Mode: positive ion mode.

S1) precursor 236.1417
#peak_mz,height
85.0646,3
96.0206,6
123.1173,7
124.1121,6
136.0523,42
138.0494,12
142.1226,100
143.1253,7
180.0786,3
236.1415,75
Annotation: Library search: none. No formula scored well. Low-mass fragments fit 123.1173 C9H15+. Retention time: 6.4 min.

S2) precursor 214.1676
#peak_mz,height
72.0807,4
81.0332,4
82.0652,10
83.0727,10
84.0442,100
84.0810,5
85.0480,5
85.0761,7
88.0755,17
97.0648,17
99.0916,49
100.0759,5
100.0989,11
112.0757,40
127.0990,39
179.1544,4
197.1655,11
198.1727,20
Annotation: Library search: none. Ranked ion formulas (unconfirmed): C9H20N5O+, score 0.10. Low-mass fragments fit 99.0916 C5H11N2+, 85.0761 C4H9N2+. Retention time: 6.5 min.

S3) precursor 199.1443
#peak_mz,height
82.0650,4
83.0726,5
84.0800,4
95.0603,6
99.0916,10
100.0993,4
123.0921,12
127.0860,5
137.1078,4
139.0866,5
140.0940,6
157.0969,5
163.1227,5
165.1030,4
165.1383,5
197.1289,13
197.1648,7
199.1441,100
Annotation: Composition C10H19N2O2+; not identified further. (p = 0.93). Retention time: 6.5 min.

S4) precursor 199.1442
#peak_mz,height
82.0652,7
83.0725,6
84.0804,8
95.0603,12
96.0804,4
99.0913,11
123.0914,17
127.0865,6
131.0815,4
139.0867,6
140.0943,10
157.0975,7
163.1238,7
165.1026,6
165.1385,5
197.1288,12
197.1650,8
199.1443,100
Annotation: Ion formula probably C10H19N2O2+. (p = 0.76). Retention time: 6.5 min.

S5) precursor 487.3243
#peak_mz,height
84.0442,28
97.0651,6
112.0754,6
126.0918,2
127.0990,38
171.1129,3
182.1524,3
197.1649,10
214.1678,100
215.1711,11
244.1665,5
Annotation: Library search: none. No formula scored well. Low-mass fragments fit 97.0651 C6H9O+, 84.0442 C4H6NO+. Retention time: 6.6 min.

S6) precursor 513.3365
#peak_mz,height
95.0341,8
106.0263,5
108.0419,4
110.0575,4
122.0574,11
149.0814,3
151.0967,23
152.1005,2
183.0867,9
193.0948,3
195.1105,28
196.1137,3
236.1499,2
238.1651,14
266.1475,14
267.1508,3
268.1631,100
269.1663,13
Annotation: Likely formula C11H23N3O3 ([2M+Na]+, ion C22H46N6NaO6+). Another ion of the same compound would help confirm this. (p = 0.87). Retention time: 6.6 min.

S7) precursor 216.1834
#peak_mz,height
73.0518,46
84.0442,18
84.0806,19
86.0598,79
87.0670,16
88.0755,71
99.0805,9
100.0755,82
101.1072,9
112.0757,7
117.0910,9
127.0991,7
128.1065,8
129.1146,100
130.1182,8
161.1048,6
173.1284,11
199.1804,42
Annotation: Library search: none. Ranked ion formulas (unconfirmed): C9H22N5O+, score 0.37. Low-mass fragments fit 101.1072 C5H13N2+. Retention time: 6.7 min.

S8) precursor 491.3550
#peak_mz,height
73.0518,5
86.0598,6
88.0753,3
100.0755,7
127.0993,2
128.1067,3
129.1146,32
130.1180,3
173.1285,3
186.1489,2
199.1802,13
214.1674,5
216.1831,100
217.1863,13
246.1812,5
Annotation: Likely formula C11H23N3O3 ([2M+H]+, ion C22H47N6O6+). Another ion of the same compound would help confirm this. (p = 0.71). Retention time: 6.7 min.

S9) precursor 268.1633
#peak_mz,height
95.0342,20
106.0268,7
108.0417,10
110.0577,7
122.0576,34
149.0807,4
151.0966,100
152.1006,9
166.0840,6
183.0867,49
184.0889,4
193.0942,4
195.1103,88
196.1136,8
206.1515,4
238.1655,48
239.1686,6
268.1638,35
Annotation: Likely formula C11H23N3O3 ([M+Na]+, ion C11H23N3NaO3+). Another ion of the same compound would help confirm this. (p = 0.88). Retention time: 6.7 min.

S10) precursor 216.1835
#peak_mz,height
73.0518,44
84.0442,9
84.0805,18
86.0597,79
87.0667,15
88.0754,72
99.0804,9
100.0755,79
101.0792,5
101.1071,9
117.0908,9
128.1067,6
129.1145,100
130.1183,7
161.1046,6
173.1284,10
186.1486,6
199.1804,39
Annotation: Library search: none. Ranked ion formulas (unconfirmed): C9H22N5O+, score 0.37. Low-mass fragments fit 101.1071 C5H13N2+. Retention time: 6.7 min.

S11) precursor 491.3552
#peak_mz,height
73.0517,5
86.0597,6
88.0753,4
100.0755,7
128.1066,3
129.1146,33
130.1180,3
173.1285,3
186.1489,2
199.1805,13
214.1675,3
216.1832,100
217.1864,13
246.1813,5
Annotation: Likely formula C11H23N3O3 ([2M+H]+, ion C22H47N6O6+). Another ion of the same compound would help confirm this. (p = 0.81). Retention time: 6.7 min.

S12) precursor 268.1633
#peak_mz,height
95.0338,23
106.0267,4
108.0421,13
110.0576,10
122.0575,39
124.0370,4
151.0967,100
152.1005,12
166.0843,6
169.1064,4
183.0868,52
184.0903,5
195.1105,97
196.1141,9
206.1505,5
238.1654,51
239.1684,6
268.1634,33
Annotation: Likely formula C11H23N3O3 ([M+Na]+, ion C11H23N3NaO3+). Another ion of the same compound would help confirm this. (p = 0.88). Retention time: 6.7 min.

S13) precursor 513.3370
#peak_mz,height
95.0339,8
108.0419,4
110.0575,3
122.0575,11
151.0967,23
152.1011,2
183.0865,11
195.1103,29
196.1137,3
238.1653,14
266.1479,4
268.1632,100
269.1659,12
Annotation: Likely formula C11H23N3O3 ([2M+Na]+, ion C22H46N6NaO6+). Another ion of the same compound would help confirm this. (p = 0.88). Retention time: 6.7 min.

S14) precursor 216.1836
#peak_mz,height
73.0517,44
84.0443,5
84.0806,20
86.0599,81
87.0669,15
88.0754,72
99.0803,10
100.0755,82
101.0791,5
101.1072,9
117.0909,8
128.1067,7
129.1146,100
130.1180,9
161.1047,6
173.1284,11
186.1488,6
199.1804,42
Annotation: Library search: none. No formula scored well. Low-mass fragments fit 101.1072 C5H13N2+. Retention time: 6.7 min.

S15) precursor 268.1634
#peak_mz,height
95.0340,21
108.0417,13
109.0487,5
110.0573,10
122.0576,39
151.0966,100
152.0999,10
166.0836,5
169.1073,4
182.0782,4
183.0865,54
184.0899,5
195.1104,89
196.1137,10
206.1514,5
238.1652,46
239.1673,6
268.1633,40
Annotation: Likely formula C11H23N3O3 ([M+Na]+, ion C11H23N3NaO3+). Another ion of the same compound would help confirm this. (p = 0.88). Retention time: 6.7 min.

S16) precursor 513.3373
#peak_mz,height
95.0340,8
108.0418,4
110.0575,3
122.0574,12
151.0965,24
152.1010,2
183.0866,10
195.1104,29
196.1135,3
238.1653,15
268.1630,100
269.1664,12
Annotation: Likely formula C11H23N3O3 ([2M+Na]+, ion C22H46N6NaO6+). Another ion of the same compound would help confirm this. (p = 0.88). Retention time: 6.7 min.

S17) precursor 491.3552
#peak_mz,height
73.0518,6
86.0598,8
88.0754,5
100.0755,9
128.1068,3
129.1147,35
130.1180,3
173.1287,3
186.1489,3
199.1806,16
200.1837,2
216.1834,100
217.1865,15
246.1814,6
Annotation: Likely formula C11H23N3O3 ([2M+H]+, ion C22H47N6O6+). Another ion of the same compound would help confirm this. (p = 0.81). Retention time: 6.7 min.

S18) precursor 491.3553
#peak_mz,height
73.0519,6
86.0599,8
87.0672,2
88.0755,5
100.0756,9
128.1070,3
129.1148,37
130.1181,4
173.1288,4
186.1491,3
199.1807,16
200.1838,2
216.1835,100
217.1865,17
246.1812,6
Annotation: Likely formula C11H23N3O3 ([2M+H]+, ion C22H47N6O6+). Another ion of the same compound would help confirm this. (p = 0.78). Retention time: 6.7 min.

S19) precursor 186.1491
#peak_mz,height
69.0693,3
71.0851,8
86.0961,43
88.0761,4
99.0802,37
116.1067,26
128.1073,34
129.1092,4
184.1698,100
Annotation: Likely formula C10H19NO2 ([M+H]+, ion C10H20NO2+). (p = 0.83). Retention time: 6.8 min.

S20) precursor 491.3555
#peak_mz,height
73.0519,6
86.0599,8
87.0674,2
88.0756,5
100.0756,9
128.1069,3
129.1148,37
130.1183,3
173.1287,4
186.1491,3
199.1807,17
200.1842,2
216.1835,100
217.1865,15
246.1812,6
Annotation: Likely formula C11H23N3O3 ([2M+H]+, ion C22H47N6O6+). Another ion of the same compound would help confirm this. (p = 0.80). Retention time: 6.8 min.

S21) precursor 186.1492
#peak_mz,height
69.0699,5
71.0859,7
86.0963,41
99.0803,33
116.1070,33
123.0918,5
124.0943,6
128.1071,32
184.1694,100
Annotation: Likely formula C10H19NO2 ([M+H]+, ion C10H20NO2+). (p = 0.83). Retention time: 6.8 min.

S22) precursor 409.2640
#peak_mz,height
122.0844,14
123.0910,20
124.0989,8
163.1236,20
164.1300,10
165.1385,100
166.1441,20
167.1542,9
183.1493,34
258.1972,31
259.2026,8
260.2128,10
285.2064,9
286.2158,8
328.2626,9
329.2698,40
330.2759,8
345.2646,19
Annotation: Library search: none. No formula scored well. Low-mass fragments fit 167.1542 C10H19N2+, 165.1385 C10H17N2+, 123.0910 C7H11N2+. Retention time: 6.8 min.

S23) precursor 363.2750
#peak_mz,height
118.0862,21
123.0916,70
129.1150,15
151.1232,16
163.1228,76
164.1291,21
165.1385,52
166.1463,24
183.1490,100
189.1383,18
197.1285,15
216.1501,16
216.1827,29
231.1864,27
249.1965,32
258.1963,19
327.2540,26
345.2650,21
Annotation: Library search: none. Ranked ion formulas (unconfirmed): C20H35N4O2+, score 0.69. If right, neutral C20H34N4O2, [M+H]+. Mass differences fit H2O to 345.2650, 2 H2O to 327.2540. Low-mass fragments fit 165.1385 C10H17N2+, 163.1228 C10H15N2+, 123.0916 C7H11N2+. Retention time: 6.8 min.

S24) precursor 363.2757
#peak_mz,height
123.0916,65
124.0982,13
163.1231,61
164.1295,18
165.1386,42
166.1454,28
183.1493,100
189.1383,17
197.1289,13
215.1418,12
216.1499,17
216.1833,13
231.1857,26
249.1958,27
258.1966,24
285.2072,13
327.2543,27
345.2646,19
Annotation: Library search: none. Ranked ion formulas (unconfirmed): C20H35N4O2+, score 0.75. If right, neutral C20H34N4O2, [M+H]+. Mass differences fit H2O to 345.2646, 2 H2O to 327.2543. Low-mass fragments fit 165.1386 C10H17N2+, 123.0916 C7H11N2+. Retention time: 6.8 min.

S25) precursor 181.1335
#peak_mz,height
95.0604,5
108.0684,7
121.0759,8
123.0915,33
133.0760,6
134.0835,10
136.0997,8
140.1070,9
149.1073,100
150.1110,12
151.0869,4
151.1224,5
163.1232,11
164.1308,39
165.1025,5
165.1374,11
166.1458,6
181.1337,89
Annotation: Likely formula C10H16N2O ([M+H]+, ion C10H17N2O+). (p = 0.88). Retention time: 6.9 min.
Chance of each structure for C10H16N2O [M+H]+: 27% 1-oxido-2,5-di(propan-2-yl)pyrazin-1-ium, CC(C)c1c[n+]([O-])c(C(C)C)cn1 | 73% none of these

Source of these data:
Species: Burkholderia cenocepacia
Acquired on: impact II
Preparation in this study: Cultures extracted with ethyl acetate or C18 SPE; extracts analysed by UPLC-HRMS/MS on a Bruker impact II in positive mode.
Sample: strain: K56-2; genotype: wild type; method: positive mode, impact II; medium: M9 minimal medium; extract: ethyl acetate
Title: 04142022 B.cenocepacia pigment specific metabolism
Keywords: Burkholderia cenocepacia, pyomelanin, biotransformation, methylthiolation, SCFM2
